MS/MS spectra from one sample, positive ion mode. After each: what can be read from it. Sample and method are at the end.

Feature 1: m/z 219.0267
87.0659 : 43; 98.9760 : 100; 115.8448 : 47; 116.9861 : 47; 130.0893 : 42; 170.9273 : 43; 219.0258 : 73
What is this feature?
Reads as inorganic or metal-containing ion. Estimated probability 0.65. Collision energy 27.5.

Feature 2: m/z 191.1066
53.0394 : 3; 55.0187 : 2; 55.0551 : 3; 67.0551 : 4 C5H7+ (C7H8O2 lost); 69.0344 : 2; 69.0707 : 5 C5H9+ (C7H6O2 lost); 79.0549 : 18 C6H7+ (C6H8O2 lost); 81.0706 : 3; 83.0499 : 3; 91.0548 : 19 C7H7+ (C5H8O2 lost); 93.0704 : 13 C7H9+ (C5H6O2 lost); 95.0496 : 5 C6H7O+ (C6H8O lost); 97.0654 : 4; 103.0545 : 2; 105.0703 : 35 C8H9+ (C4H6O2 lost); 107.0496 : 21 C7H7O+ (C5H8O lost); 107.0859 : 7 C8H11+ (C4H4O2 lost); 115.0545 : 3; 117.0702 : 21 C9H9+ (C3H6O2 lost); 119.0858 : 8 C9H11+ (C3H4O2 lost); 121.0650 : 33 C8H9O+ (C4H6O lost); 121.1013 : 6 C9H13+ (C3H2O2 lost); 129.0701 : 4 C10H9+ (C2H6O2 lost); 130.0779 : 12 C10H10+•; 131.0857 : 28 C10H11+ (C2H4O2 lost); 135.1170 : 3; 143.0855 : 5 C11H11+ (CH4O2 lost); 145.1012 : 100 C11H13+ (CH2O2 lost); 146.1047 : 3; 147.1170 : 4; 149.0595 : 4; 149.0960 : 4; 158.0728 : 2; 163.1118 : 19 C11H15O+ (CO lost); 173.0961 : 9 C12H13O+ (H2O lost); 191.1065 : 29 C12H15O2+ (precursor)
What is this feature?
Likely CCC=Cc1oc(O)c2c1CCC=C2 (C12H14O2, [M+H]+). Estimated probability 0.73. Collision energy 27.5.
Structure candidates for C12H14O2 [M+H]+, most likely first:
0.73 CCC=Cc1oc(O)c2c1CCC=C2
0.27 none of these

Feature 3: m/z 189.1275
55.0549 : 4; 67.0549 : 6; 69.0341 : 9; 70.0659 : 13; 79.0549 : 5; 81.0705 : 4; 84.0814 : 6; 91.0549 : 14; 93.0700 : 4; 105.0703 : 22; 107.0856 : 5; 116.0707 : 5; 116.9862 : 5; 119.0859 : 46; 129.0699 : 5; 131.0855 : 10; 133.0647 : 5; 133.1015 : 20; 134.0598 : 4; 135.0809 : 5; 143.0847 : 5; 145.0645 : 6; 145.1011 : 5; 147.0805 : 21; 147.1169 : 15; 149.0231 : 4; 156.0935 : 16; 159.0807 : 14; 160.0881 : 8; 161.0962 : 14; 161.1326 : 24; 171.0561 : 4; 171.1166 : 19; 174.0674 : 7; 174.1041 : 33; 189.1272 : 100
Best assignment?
Neutral losses: H2O to 171.1166, CO to 161.1326, C2H2O to 147.1169, C3H6 to 147.0805. Fragments with one fitting formula: 161.1326 C12H17+, 147.1169 C11H15+, 145.1011 C11H13+, 135.0809 C9H11O+, 133.1015 C10H13+, 133.0647 C9H9O+, 131.0855 C10H11+, 129.0699 C10H9+, 119.0859 C9H11+, 107.0856 C8H11+, 105.0703 C8H9+, 93.0700 C7H9+, 91.0549 C7H7+, 81.0705 C6H9+, 79.0549 C6H7+, 69.0341 C4H5O+, 55.0549 C4H7+. Possible markers: 91.0549 (benzyl or tropylium). Collision energy 27.5.

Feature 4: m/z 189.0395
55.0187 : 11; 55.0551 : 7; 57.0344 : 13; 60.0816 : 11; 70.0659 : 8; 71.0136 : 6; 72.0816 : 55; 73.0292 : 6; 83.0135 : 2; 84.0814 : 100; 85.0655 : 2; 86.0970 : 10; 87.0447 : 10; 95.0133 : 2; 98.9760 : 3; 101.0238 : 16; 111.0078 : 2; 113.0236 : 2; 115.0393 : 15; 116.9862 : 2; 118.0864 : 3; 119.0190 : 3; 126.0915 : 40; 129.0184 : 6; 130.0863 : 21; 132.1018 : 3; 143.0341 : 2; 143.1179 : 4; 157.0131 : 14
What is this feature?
Neutral losses: CH4O to 157.0131, C2H2O3 to 115.0393. Fragments with one fitting formula: 129.0184 C5H5O4+, 115.0393 C5H7O3+, 101.0238 C4H5O3+, 87.0447 C4H7O2+. Collision energy 27.5.

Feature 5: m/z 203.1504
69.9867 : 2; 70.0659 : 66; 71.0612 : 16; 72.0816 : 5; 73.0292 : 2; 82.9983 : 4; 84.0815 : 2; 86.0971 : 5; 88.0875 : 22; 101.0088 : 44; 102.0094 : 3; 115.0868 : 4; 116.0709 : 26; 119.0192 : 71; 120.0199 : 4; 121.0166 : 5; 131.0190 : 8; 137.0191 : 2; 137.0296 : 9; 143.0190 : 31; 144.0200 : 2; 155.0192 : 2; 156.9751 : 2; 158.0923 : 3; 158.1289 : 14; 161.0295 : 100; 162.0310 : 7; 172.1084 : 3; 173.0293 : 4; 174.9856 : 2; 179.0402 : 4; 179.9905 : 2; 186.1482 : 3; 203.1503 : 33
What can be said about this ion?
Ion C8H19N4O2+, likely [M+H]+ of C8H18N4O2; structure open. Collision energy 27.5.

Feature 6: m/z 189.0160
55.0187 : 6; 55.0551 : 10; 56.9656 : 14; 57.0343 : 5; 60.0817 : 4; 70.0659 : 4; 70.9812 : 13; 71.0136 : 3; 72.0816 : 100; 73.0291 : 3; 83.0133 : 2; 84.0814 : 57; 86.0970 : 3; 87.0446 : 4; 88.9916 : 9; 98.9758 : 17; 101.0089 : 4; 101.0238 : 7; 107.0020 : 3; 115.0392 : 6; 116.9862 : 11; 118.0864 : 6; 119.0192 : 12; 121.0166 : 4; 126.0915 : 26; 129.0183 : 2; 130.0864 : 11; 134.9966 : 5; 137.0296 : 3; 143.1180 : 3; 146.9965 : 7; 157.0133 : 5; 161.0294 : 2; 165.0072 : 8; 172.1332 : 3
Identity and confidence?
Fragments with one fitting formula: 101.0238 C4H5O3+. Collision energy 27.5.

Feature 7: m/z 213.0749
56.9656 : 7; 70.0659 : 100 C4H8N+ (C2H6KN3O2 lost); 81.9870 : 3; 84.0814 : 6 C5H10N+ (CH4KN3O2 lost); 85.0845 : 3; 86.0969 : 9 C5H12N+ (CH2KN3O2 lost); 101.0089 : 10; 110.0717 : 17 C5H8N3+ (CH6KNO2 lost); 112.0758 : 8; 116.0709 : 13 C5H10NO2+ (CH4KN3 lost); 118.0352 : 3; 119.0191 : 19; 122.0717 : 3; 131.0189 : 7; 137.0296 : 3; 145.0348 : 11; 155.0192 : 3; 156.0767 : 4; 156.9754 : 6; 159.0680 : 8; 161.0301 : 4; 174.9857 : 4; 177.0773 : 3; 189.0782 : 5; 195.0651 : 3; 196.0484 : 17 C6H11KN3O2+ (NH3 lost); 213.0764 : 26 C6H14KN4O2+ (precursor)
Which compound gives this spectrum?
Ion formula probably C6H14KN4O2+. This spectrum alone may not be enough to confirm it. Estimated probability 0.71. Collision energy 27.5.
Structure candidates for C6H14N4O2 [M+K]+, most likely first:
0.20 Arginine, NC(N)=NCCCC(N)C(=O)O
0.80 none of these

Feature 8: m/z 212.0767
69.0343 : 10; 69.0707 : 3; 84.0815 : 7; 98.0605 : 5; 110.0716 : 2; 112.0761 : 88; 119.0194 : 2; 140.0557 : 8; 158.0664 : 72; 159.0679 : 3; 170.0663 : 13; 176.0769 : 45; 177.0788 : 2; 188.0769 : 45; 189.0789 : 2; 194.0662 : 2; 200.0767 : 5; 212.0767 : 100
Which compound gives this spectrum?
Neutral losses: C2H2O to 170.0663. Collision energy 27.5.

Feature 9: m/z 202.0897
55.0552 : 8 C4H7+ (C5H9NO2S lost); 56.0504 : 17 C3H6N+ (C6H10O2S lost); 58.9959 : 29 C2H3S+ (C7H13NO2 lost); 68.0503 : 2; 70.0660 : 4; 76.0223 : 8 C2H6NS+ (C7H10O2 lost); 79.0550 : 26 C6H7+ (C3H9NO2S lost); 81.0706 : 20 C6H9+ (C3H7NO2S lost); 82.0659 : 10 C5H8N+ (C4H8O2S lost); 85.0113 : 100 C4H5S+ (C5H11NO2 lost); 86.0066 : 20 C3H4NS+ (C6H12O2 lost); 86.9906 : 17 C3H3OS+ (C6H13NO lost); 88.0221 : 3; 88.0399 : 3; 97.0892 : 7; 98.0970 : 31 C6H12N+ (C3H4O2S lost); 105.0010 : 7 C3H5O2S+ (C6H11N lost); 113.0423 : 36 C6H9S+ (C3H7NO2 lost); 120.0115 : 2; 122.0968 : 3; 132.0115 : 12 C4H6NO2S+ (C5H10 lost); 156.0841 : 8 C8H14NS+ (CH2O2 lost); 160.0764 : 3; 185.0630 : 4; 202.0890 : 12 C9H16NO2S+ (precursor)
Annotation?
Ion C9H16NO2S+, likely [M+H]+ of C9H15NO2S; structure open. Estimated probability 0.73. Collision energy 27.5.
Structure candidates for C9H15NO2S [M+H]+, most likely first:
0.14 C=CCCCC1NC(C(=O)O)CS1 (in silico)
0.86 none of these

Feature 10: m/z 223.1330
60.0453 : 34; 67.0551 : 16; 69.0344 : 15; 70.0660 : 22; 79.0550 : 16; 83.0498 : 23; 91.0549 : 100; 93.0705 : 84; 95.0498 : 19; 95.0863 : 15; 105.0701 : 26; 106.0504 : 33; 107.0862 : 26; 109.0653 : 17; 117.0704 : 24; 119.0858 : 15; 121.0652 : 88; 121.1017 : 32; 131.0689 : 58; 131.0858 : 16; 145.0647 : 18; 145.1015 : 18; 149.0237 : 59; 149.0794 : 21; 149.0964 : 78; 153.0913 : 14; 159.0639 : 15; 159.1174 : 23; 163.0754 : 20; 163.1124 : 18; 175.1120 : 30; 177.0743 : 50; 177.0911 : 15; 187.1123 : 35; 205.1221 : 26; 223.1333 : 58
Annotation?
Neutral losses: H2O to 205.1221, 2 H2O to 187.1123, C2H4O2 to 163.1124, CH2O2 + H2O to 159.1174. Fragments with one fitting formula: 163.1124 C11H15O+, 159.1174 C12H15+, 153.0913 C9H13O2+, 149.0964 C10H13O+, 145.1015 C11H13+, 131.0858 C10H11+, 121.1017 C9H13+, 121.0652 C8H9O+, 119.0858 C9H11+, 117.0704 C9H9+, 109.0653 C7H9O+, 107.0862 C8H11+, 105.0701 C8H9+, 95.0498 C6H7O+, 93.0705 C7H9+, 91.0549 C7H7+, 83.0498 C5H7O+. Possible markers: 91.0549 (benzyl or tropylium). Collision energy 27.5.

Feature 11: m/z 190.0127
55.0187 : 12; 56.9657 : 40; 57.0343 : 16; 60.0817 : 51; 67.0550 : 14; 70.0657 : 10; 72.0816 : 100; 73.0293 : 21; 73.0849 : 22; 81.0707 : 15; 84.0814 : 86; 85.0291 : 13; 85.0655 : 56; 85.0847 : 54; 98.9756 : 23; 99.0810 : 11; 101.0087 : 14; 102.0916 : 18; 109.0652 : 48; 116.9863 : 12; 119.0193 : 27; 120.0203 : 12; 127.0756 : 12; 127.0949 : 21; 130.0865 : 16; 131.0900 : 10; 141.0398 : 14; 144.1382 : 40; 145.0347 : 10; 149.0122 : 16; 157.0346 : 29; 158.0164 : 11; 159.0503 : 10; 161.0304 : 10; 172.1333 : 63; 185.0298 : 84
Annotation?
Unassigned. Collision energy 27.5.

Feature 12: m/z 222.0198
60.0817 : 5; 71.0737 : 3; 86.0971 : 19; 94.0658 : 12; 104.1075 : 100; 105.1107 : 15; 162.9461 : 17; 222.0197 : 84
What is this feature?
Ion formula probably C5H13KNO4S+. This spectrum alone may not be enough to confirm it. Some main peaks are unassigned, so the spectrum may be mixed. Collision energy 27.5.

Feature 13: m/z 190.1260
57.0707 : 26 C4H9+ (C5H11NOS lost); 59.9911 : 5 CH2NS+ (C8H18O lost); 78.0015 : 44 CH4NOS+ (C8H16 lost); 86.0971 : 10 C5H12N+ (C4H8OS lost); 92.0169 : 1; 116.0527 : 1; 131.0856 : 1; 134.0635 : 48 C5H12NOS+ (C4H8 lost); 148.0790 : 3 C6H14NOS+ (C3H6 lost); 162.0549 : 1; 190.1260 : 100 C9H20NOS+ (precursor)
What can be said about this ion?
Ion C9H20NOS+, likely [M+H]+ of C9H19NOS; structure open. Estimated probability 0.86. Collision energy 27.5.

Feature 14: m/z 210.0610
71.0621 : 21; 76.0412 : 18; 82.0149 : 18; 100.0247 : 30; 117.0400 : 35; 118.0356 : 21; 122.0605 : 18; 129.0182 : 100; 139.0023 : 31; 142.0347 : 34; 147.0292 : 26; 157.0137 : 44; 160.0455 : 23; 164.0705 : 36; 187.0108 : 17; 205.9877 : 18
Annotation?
The ion is C6H12NO7+. Collision energy 27.5.

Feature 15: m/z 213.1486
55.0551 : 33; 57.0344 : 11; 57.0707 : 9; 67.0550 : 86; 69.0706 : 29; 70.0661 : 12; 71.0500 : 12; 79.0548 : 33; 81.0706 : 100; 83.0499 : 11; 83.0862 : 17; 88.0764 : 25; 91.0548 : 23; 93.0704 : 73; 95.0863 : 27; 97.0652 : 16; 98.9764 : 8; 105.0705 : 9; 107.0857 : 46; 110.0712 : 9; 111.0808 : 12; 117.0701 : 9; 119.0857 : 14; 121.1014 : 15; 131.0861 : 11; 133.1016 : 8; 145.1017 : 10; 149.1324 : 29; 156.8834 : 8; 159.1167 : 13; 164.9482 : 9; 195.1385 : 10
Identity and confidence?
Neutral losses: 3 H2O to 159.1167, CH2O2 + H2O to 149.1324. Fragments with one fitting formula: 149.1324 C11H17+, 121.1014 C9H13+, 111.0808 C7H11O+, 107.0857 C8H11+, 97.0652 C6H9O+, 93.0704 C7H9+, 83.0862 C6H11+, 83.0499 C5H7O+, 81.0706 C6H9+, 79.0548 C6H7+, 69.0706 C5H9+. Collision energy 27.5.

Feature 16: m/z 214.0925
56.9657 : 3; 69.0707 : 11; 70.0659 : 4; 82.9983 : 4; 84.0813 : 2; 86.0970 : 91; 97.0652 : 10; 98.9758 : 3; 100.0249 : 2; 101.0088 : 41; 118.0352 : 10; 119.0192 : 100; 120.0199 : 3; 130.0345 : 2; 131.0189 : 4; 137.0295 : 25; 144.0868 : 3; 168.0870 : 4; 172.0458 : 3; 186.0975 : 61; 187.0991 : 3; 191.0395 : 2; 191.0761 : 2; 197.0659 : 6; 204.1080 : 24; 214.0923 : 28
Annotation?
Neutral losses: CO to 186.0975. Collision energy 27.5.
